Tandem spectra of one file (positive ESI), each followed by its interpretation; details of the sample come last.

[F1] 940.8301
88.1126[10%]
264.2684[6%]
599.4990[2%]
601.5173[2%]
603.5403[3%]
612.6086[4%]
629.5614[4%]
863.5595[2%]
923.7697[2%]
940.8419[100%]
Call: Ion formula probably C60H110NO6+. Likely class: Glycerolipids. RT = 10.1 min.
Peak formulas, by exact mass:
- m/z 264.2684 C18H34N+
- m/z 599.4990 C39H67O4+
- m/z 601.5173 C39H69O4+
- m/z 612.6086 C42H78NO+
- m/z 940.8419 C60H110NO6+ precursor

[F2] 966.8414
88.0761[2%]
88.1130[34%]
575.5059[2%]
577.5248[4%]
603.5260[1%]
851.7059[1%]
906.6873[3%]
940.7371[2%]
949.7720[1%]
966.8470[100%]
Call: Ion formula probably C62H112NO6+. This scan alone may not settle the call. RT = 10.1 min.
Peak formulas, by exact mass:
- m/z 851.7059 C55H95O6+ loss of C7H17N
- m/z 966.8470 C62H112NO6+ precursor

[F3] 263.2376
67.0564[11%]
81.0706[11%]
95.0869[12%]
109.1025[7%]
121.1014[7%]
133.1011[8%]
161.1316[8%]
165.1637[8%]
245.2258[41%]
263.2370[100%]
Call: Ion formula C18H31O+; adduct and structure open. Likely class: Fatty Acyls. RT = 10.2 min.
Peak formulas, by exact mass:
- m/z 81.0706 C6H9+ loss of C12H22O
- m/z 121.1014 C9H13+ loss of C9H18O
- m/z 133.1011 C10H13+ loss of C8H18O
- m/z 161.1316 C12H17+ loss of C6H14O
- m/z 165.1637 C12H21+ loss of C6H10O
- m/z 245.2258 C18H29+ loss of H2O
- m/z 263.2370 C18H31O+ precursor

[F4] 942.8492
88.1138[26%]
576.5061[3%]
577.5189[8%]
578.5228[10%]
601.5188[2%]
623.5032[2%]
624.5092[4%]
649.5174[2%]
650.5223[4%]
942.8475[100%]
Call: Ion formula probably C60H112NO6+. RT = 10.3 min

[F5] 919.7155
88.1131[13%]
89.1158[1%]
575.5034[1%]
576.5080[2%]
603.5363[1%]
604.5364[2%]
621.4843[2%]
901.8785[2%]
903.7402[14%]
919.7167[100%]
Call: Ion formula probably C57H100KO6+. This ion alone may not settle the call. RT = 10.3 min

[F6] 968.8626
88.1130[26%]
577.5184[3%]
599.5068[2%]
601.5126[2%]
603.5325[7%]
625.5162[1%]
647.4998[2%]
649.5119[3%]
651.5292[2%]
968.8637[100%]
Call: Ion formula probably C62H114NO6+. This scan alone may not settle the call. RT = 10.3 min.
Peak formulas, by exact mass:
- m/z 577.5184 C37H69O4+
- m/z 599.5068 C39H67O4+
- m/z 603.5325 C39H71O4+
- m/z 625.5162 C41H69O4+
- m/z 968.8637 C62H114NO6+ precursor

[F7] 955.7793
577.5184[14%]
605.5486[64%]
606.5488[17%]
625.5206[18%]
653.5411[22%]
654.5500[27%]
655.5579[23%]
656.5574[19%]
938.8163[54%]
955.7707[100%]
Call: Ion formula probably C61H104NaO6+. RT = 10.6 min.
Peak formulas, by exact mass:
- m/z 655.5579 C41H76NaO4+
- m/z 955.7707 C61H104NaO6+ precursor

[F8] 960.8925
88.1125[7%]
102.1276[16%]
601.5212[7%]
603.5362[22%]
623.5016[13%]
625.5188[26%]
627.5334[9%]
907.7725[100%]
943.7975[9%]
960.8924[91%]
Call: Ion formula C61H118NO6+; adduct and structure open. This scan alone may not settle the call. RT = 10.7 min

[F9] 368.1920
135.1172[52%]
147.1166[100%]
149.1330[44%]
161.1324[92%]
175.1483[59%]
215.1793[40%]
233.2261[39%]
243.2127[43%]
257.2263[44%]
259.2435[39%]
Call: Small ions: 161.1324 C12H17+, 149.1330 C11H17+, 147.1166 C11H15+, 135.1172 C10H15+. RT = 10.7 min

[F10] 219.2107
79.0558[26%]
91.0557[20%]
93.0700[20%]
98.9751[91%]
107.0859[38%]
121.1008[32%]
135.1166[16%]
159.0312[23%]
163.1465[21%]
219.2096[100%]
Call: Ion formula probably C16H27+. RT = 10.7 min

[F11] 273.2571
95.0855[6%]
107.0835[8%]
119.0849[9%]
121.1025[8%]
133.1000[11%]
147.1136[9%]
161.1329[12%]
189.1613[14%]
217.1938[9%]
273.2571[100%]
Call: Ion formula C20H33+; adduct and structure open. RT = 10.7 min.
Peak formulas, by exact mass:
- m/z 95.0855 C7H11+ loss of C13H22
- m/z 119.0849 C9H11+ loss of C11H22
- m/z 133.1000 C10H13+ loss of C10H20
- m/z 161.1329 C12H17+ loss of C8H16
- m/z 217.1938 C16H25+ loss of C4H8
- m/z 273.2571 C20H33+ precursor

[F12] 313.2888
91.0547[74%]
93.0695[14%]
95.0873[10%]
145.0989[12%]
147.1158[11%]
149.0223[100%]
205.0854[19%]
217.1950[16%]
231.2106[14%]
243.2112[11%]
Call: Small ions: 93.0695 C7H9+, 91.0547 C7H7+. Commonly read as 91.0547 (benzyl or tropylium), though other structures fit. RT = 10.7 min

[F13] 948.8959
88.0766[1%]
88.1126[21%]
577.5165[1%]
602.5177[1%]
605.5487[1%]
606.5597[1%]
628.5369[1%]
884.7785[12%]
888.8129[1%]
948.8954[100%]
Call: Ion formula probably C60H118NO6+. Likely class: Glycerolipids. RT = 10.8 min.
Peak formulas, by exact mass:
- m/z 605.5487 C39H73O4+
- m/z 948.8954 C60H118NO6+ precursor

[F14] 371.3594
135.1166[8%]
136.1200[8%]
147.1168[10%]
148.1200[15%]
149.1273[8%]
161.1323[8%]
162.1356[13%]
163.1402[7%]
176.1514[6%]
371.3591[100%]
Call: Small ions: 161.1323 C12H17+, 149.1273 C6H17N2O2+, 147.1168 C11H15+, 135.1166 C10H15+. RT = 10.9 min

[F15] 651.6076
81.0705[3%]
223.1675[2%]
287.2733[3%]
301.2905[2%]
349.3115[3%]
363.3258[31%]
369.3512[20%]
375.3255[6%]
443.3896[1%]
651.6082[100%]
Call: A weak lead: CE 18:1, C45H78O2, [M+H]+. RT = 10.9 min.
Peak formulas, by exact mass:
- m/z 81.0705 C6H9+
- m/z 223.1675 C14H23O2+
- m/z 287.2733 C21H35+
- m/z 301.2905 C22H37+
- m/z 349.3115 C23H41O2+
- m/z 363.3258 C24H43O2+
- m/z 369.3512 C27H45+
- m/z 375.3255 C25H43O2+
- m/z 443.3896 C30H51O2+
- m/z 651.6082 C45H79O2+ precursor

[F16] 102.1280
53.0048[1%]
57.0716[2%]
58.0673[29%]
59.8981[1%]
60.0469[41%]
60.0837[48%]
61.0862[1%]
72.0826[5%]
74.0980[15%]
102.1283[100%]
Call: Ion formula probably C6H16N+. Much of the strong signal is not assigned to this ion. RT = 11.3 min

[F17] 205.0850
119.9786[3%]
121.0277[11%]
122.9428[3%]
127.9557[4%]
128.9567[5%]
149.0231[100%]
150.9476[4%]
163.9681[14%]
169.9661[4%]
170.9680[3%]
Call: [M+H-H2O]+ of C12H14O4; probably Monobutyl phthalate, CCCCOC(=O)c1ccccc1C(=O)O or a near isomer. Likely class: Benzene and substituted derivatives. RT = 11.5 min.
Chance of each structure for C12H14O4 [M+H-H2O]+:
- Monobutyl phthalate, CCCCOC(=O)c1ccccc1C(=O)O, p=40%
- not listed, p=60%
Peak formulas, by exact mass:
- m/z 121.0277 C7H5O2+ loss of C5H8O
- m/z 149.0231 C8H5O3+ loss of C4H8

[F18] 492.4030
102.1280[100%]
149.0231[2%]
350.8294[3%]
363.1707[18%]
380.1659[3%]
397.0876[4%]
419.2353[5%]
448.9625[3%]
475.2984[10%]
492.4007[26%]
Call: Ion formula probably C30H54NO4+. This scan alone may not settle the call. RT = 11.5 min

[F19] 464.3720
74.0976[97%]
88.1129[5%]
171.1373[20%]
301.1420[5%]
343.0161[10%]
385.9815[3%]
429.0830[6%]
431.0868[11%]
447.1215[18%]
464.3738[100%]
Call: Ion formula probably C28H50NO4+. Likely class: Steroids and steroid derivatives. RT = 12.4 min.
Peak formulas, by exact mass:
- m/z 74.0976 C4H12N+
- m/z 88.1129 C5H14N+
- m/z 171.1373 C10H19O2+
- m/z 464.3738 C28H50NO4+ precursor

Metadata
Sample origin: Homo sapiens
Preparation in this study: Serum lipid extraction.
This injection: method: LC-QTOF positive mode; material: serum; clinical group: secondary progressive multiple sclerosis
Dataset: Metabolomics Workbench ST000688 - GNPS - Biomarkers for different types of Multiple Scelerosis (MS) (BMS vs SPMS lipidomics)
